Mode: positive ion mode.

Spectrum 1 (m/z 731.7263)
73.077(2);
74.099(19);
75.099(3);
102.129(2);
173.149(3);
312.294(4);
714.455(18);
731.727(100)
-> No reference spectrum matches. Formula: undetermined. By mass alone: 102.129 C6H16N+, 73.077 C3H9N2+. RT 9.3 min.

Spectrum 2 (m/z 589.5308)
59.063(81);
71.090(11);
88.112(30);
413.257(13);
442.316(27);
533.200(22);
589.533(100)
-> The ion is C37H69N2O3+. This ion alone may not settle the call. RT 9.6 min.

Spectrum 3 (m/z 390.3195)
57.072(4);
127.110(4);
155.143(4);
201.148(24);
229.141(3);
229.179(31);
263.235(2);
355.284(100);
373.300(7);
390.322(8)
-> Tentative composition C21H44NO5+. RT 9.8 min.
Fragment ions: 155.143 C10H19O+; 201.148 C11H21O3+; 229.179 C13H25O3+; 355.284 C21H39O4+ (loss of H2O + NH3); 390.322 C21H44NO5+ precursor

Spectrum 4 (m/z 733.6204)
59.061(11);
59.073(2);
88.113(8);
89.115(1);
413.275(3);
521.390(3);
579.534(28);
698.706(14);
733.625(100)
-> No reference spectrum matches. Formula: undetermined. By mass alone: 88.113 C5H14N+, 59.061 C2H7N2+. RT 9.9 min.

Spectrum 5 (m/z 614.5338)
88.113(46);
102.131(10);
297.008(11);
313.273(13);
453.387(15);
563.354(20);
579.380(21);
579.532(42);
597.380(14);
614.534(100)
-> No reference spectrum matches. Formula: undetermined. By mass alone: 88.113 C5H14N+. RT 10.0 min.

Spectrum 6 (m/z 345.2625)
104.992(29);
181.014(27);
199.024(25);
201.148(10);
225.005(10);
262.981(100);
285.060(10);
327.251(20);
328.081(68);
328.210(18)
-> Tentative composition C19H37O5+. Much of the strong signal is not assigned to this ion. RT 10.1 min.

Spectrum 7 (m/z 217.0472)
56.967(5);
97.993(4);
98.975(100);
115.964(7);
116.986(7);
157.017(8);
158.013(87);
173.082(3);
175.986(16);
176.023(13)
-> Likely calcium adduct ion: CaC4H14N2O4Na+. RT 10.1 min.

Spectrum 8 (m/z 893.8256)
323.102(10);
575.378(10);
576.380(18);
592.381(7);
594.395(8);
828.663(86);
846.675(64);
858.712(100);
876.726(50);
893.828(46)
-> The ion is C55H109N2O6+. This ion alone may not settle the call. Much of the strong signal is not assigned to this ion. RT 10.8 min.

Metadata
Species: Homo sapiens
This injection: material: vitreous body; method: positive mode; clinical group: epiretinal membrane
Study: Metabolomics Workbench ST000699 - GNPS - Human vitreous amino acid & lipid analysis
